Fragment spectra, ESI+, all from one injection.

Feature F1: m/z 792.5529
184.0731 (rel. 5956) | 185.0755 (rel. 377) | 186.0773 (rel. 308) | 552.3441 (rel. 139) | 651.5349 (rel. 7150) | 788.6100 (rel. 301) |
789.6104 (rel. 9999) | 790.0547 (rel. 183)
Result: Ion formula probably C45H79NO8P+. Likely class: Glycerophospholipids. Elutes at 6.8 min.
Peak assignments: 651.5349 C43H71O4+ loss of C2H8NO4P | 184.0731 C5H15NO4P+

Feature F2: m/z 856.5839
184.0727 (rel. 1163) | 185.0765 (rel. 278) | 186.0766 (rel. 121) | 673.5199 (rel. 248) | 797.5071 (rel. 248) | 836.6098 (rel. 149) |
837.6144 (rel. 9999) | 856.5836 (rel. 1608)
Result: Composition C48H84NNaO8P+; not identified further. Some main peaks are unassigned, so the spectrum may be mixed. Elutes at 6.9 min.

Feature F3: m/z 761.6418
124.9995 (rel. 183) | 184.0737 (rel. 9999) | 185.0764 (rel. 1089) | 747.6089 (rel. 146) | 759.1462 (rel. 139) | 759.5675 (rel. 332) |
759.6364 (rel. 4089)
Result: Ion formula probably C43H88N2O6P+. The selected precursor is its M+2 isotope peak. Elutes at 7.2 min.

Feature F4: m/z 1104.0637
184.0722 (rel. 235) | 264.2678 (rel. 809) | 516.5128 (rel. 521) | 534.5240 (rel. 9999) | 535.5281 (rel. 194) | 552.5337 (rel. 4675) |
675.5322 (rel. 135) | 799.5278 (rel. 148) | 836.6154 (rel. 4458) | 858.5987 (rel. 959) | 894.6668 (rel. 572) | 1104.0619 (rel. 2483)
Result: Ion formula probably C70H139N2O6+. Some main peaks are unassigned, so the spectrum may be mixed. Elutes at 7.2 min.

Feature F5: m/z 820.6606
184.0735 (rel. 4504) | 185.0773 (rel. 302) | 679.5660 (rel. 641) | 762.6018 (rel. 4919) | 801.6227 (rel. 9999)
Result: Ion formula probably C49H91NO6P+. Some main peaks are unassigned, so the spectrum may be mixed. Elutes at 7.4 min.

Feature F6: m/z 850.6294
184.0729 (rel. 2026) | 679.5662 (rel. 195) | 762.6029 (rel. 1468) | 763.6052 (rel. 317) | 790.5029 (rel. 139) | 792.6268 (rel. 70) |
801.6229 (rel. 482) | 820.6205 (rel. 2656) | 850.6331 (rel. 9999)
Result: Ion formula probably C49H89NO8P+. A better scan would help confirm this. Elutes at 7.4 min.
Peak assignments: 850.6331 C49H89NO8P+ (precursor) | 820.6205 C48H87NO7P+ loss of CH2O | 184.0729 C5H15NO4P+

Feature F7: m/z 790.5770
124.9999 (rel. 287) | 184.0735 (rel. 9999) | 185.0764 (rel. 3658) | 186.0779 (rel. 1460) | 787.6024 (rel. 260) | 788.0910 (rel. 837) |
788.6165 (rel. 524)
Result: Ion formula probably C42H82N2O9P+. The selected precursor is its M+1 isotope peak. Elutes at 7.4 min.

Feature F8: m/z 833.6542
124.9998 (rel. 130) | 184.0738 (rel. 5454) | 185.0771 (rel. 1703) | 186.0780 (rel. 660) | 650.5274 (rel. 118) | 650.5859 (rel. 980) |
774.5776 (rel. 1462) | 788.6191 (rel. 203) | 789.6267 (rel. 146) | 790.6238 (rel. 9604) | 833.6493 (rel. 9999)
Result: Tentatively the lipid SM 42:3;O2 (C47H91N2O6P, [M+Na]+). Elutes at 7.4 min.
Peak assignments: 833.6493 C47H91N2NaO6P+ (precursor) | 774.5776 C44H82NNaO6P+ loss of C3H9N

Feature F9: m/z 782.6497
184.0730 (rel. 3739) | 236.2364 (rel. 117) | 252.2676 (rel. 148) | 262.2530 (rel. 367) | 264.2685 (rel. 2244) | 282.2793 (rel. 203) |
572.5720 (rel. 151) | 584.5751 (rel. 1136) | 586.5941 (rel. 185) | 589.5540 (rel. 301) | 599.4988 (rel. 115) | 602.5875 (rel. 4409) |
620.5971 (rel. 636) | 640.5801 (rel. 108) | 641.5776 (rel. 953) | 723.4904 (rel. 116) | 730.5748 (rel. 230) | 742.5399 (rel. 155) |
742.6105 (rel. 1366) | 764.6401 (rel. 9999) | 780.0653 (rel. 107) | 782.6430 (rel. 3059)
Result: Precursor loses H2O to 764.6401, C6H12O6 to 602.5875. Formula: undetermined. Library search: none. Elutes at 7.5 min.

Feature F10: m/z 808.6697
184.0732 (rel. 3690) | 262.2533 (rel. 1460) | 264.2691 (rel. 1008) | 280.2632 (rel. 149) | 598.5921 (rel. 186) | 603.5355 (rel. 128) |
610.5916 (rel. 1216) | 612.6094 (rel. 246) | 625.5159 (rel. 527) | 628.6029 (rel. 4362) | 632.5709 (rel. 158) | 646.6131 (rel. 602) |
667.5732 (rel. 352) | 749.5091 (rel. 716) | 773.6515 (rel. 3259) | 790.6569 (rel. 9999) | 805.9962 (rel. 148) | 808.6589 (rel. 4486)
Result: Precursor loses H2O to 790.6569, C6H12O6 to 628.6029. Formula: undetermined. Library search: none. Elutes at 7.6 min.

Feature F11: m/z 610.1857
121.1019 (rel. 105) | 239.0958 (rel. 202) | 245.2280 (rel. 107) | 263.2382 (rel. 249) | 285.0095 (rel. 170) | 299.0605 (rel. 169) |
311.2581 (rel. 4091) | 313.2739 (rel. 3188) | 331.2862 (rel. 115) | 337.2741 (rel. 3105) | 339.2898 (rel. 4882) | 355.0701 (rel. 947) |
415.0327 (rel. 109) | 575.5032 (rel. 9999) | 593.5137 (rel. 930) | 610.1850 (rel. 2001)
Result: Likely siloxane background ion. Elutes at 7.6 min.

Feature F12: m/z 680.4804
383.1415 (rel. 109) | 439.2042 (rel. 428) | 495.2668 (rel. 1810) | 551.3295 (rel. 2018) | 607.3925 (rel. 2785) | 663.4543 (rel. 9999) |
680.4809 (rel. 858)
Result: [M+NH4]+ of C42H63O4P, probably Tris(2,4-di-tert-butylphenyl)phosphate, CC(C)(C)c1ccc(OP(=O)(Oc2ccc(C(C)(C)C)cc2C(C)(C)C)Oc2ccc(C(C)(C)C)cc2C(C)(C)C)c(C(C)(C)C)c1. Likely class: Organic phosphoric acids and derivatives. Elutes at 7.7 min.
Candidates for C42H63O4P [M+NH4]+, with the chance of each: 73% Tris(2,4-di-tert-butylphenyl)phosphate, CC(C)(C)c1ccc(OP(=O)(Oc2ccc(C(C)(C)C)cc2C(C)(C)C)Oc2ccc(C(C)(C)C)cc2C(C)(C)C)c(C(C)(C)C)c1 | 4% tris(3,5-ditert-butylphenyl) phosphate, CC(C)(C)c1cc(OP(=O)(Oc2cc(C(C)(C)C)cc(C(C)(C)C)c2)Oc2cc(C(C)(C)C)cc(C(C)(C)C)c2)cc(C(C)(C)C)c1 | 23% something else
Peak assignments: 680.4809 C42H67NO4P+ (precursor) | 663.4543 C42H64O4P+ loss of NH3 | 607.3925 C38H56O4P+ loss of C4H11N | 551.3295 C34H48O4P+ loss of C8H19N | 495.2668 C30H40O4P+ loss of C12H27N | 439.2042 C26H32O4P+

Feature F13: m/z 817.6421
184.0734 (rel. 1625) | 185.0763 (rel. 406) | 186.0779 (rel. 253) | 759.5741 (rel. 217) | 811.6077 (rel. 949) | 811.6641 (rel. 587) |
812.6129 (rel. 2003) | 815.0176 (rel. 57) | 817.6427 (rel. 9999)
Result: Ion formula probably C45H90N2O8P+. A better scan would help confirm this. Elutes at 7.7 min.

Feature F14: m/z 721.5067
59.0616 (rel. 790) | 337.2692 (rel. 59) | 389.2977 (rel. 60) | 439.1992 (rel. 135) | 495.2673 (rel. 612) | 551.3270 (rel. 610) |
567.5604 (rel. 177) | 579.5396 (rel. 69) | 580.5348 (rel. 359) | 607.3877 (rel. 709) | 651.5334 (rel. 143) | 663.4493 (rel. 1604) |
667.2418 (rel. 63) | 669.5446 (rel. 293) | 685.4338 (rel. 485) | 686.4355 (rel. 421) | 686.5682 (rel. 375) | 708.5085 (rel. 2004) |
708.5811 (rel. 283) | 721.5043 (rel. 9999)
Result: Ion formula probably C44H70N2O4P+. This ion alone may not settle the call. Elutes at 7.7 min.

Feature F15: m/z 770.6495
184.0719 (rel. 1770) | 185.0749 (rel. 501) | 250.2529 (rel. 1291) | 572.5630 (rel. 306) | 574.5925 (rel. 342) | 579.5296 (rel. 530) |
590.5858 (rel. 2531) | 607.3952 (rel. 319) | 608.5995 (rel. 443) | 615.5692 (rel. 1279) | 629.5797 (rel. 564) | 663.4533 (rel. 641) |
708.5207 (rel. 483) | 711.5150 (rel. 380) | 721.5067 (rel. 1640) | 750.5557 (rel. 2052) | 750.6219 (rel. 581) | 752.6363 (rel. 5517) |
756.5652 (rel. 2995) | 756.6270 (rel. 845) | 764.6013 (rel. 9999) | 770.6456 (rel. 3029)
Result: Composition C45H88NO8+; not identified further. A better scan would help confirm this. Elutes at 7.7 min.

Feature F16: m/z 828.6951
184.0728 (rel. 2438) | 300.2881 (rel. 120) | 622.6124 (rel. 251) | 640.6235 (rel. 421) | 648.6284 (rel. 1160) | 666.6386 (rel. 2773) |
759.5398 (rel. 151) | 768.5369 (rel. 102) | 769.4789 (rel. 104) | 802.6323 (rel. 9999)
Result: Ion formula probably C48H94NO9+. A better scan would help confirm this. Elutes at 7.7 min.

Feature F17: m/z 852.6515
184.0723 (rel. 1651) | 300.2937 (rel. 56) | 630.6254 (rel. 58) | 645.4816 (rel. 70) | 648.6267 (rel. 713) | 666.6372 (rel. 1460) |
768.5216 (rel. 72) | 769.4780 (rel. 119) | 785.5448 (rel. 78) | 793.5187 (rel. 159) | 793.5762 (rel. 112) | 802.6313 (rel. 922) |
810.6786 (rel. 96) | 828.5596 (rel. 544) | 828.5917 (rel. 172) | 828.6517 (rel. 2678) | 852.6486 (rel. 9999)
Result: Ion formula probably C49H91NO8P+. Elutes at 7.7 min.
Peak assignments: 852.6486 C49H91NO8P+ (precursor) | 802.6313 C45H89NO8P+ loss of C4H2 | 793.5762 C46H82O8P+ loss of C3H9N | 666.6372 C42H84NO4+ loss of C7H7O4P | 648.6267 C42H82NO3+ | 184.0723 C5H15NO4P+

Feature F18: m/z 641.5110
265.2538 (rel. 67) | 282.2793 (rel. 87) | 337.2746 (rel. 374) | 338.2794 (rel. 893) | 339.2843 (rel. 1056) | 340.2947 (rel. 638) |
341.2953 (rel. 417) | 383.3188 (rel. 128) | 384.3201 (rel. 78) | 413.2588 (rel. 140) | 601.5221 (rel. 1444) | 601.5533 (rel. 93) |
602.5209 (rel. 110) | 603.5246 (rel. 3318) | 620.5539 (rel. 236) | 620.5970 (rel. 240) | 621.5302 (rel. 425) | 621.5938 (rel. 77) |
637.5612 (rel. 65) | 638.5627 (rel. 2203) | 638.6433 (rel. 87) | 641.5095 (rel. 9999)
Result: Ion formula probably C39H70NaO5+. A better scan would help confirm this. Elutes at 7.8 min.

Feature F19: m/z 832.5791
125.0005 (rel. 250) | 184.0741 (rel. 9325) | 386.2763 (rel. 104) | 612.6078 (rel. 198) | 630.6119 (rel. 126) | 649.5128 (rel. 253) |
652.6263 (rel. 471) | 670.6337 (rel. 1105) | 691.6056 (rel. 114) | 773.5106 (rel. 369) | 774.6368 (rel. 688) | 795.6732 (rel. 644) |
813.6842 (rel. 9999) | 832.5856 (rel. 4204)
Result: Ion formula probably C46H84NNaO8P+. A better scan would help confirm this. Elutes at 7.8 min.

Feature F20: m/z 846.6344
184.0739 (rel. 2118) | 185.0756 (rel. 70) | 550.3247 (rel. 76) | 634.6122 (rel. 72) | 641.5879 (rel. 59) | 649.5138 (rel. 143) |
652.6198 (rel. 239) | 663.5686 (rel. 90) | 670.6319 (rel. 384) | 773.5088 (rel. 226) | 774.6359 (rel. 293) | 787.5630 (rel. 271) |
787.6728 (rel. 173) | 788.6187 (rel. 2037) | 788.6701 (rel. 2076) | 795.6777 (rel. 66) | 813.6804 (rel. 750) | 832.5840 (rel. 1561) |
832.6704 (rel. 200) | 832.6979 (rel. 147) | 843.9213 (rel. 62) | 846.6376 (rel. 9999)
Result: Ion formula probably C48H90NNaO7P+. A better scan would help confirm this. Elutes at 7.8 min.

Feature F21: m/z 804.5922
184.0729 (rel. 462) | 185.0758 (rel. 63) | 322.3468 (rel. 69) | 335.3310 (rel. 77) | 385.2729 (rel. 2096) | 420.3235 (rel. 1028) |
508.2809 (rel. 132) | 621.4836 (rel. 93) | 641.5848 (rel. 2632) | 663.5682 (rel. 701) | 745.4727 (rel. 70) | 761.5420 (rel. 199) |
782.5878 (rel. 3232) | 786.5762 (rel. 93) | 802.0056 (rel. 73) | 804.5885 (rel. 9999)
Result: Ion formula probably C45H84NNaO7P+. Elutes at 7.8 min.
Peak assignments: 804.5885 C45H84NNaO7P+ (precursor) | 761.5420 C43H79NaO7P+ loss of C2H5N | 663.5682 C43H76NaO3+ loss of C2H8NO4P | 508.2809 C25H44NNaO6P+

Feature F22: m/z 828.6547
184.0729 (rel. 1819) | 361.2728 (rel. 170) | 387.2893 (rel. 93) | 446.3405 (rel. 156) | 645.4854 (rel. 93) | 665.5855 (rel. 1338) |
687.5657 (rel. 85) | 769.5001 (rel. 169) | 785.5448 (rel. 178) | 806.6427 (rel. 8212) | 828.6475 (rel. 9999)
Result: Ion formula probably C47H91NO8P+. A better scan would help confirm this. Elutes at 7.9 min.

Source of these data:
Species: Mus musculus
Study design: Mouse dams were fed control, Mediterranean or Western high-fat diets, with or without bisphenol A, before and during pregnancy and lactation. Offspring were weaned onto control diet and their plasma was profiled by untargeted LC-MS at 10 months. The study asks whether prenatal diet affects metabolic programming.
Time: 10 months
Material: plasma
Treatment: maternal Western diet plus BPA
Project: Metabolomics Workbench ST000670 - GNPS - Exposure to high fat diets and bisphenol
